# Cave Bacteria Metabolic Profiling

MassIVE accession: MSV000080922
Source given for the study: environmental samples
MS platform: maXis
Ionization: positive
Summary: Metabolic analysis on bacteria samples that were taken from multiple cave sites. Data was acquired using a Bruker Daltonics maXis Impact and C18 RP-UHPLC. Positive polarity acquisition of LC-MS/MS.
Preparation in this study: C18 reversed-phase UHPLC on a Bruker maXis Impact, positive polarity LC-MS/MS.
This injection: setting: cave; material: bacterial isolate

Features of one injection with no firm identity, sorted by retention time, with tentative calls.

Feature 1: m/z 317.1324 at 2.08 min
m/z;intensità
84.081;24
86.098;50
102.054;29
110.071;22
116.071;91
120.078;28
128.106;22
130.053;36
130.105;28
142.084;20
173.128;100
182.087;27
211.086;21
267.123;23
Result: Low-mass fragments fit 116.071 C5H10NO2+, 102.054 C4H8NO2+, 86.098 C5H12N+, 84.081 C5H10N+. No formula scored well. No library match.

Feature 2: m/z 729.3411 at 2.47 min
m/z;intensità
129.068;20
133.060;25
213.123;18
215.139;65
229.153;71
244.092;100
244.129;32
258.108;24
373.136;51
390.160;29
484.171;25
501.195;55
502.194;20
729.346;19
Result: Tentative formulas, best first: C41H49N2O10+ 0.16. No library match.

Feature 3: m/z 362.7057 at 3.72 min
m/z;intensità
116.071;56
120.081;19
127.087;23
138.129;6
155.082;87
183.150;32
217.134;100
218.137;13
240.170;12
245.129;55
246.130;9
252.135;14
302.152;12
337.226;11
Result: Low-mass fragments fit 138.129 C9H16N+, 116.071 C5H10NO2+. No formula scored well. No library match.

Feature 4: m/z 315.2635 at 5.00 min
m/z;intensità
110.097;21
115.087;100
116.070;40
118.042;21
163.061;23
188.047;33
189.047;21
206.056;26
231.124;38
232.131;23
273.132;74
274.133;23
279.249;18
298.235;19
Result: Low-mass fragments fit 116.070 C5H10NO2+, 115.087 C5H11N2O+. No formula scored well. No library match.

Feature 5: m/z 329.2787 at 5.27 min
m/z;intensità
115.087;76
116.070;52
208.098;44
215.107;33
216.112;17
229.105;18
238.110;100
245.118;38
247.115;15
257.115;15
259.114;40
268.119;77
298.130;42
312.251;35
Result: Ion formula C18H37N2O3+; adduct and structure open. Some main peaks are unassigned, so the spectrum may be mixed.

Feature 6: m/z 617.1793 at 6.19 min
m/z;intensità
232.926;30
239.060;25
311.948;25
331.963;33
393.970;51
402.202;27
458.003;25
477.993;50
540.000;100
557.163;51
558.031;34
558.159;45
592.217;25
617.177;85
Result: Mass differences fit C2H4O2 to 557.163. No formula scored well. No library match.

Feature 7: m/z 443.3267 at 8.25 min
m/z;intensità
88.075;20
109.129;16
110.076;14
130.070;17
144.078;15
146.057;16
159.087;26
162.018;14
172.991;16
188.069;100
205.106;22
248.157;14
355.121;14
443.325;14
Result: Best ion formula, uncertain: C27H43N2O3+. Some main peaks are unassigned, so the spectrum may be mixed.

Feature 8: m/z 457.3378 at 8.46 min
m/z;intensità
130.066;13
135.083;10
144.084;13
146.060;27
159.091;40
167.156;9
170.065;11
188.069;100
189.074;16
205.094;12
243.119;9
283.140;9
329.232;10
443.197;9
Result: Best ion formula, uncertain: C28H45N2O3+. Estimated probability 0.58.
Peak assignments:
  243.119: C19H15+
  188.069: C11H10NO2+
  167.156: C10H19N2+
  159.091: C10H11N2+
  146.060: C9H8NO+
  130.066: C9H8N+

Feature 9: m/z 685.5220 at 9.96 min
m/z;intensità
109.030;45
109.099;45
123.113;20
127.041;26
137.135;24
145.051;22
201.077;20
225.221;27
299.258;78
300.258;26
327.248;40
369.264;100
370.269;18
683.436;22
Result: Best ion formula, uncertain: C39H73O9+. Another ion of the same compound would help confirm this. Estimated probability 0.80.
Peak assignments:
  369.264: C21H37O5+
  299.258: C18H35O3+
  225.221: C15H29O+
  201.077: C9H13O5+
  145.051: C6H9O4+
  127.041: C6H7O3+
  109.030: C6H5O2+
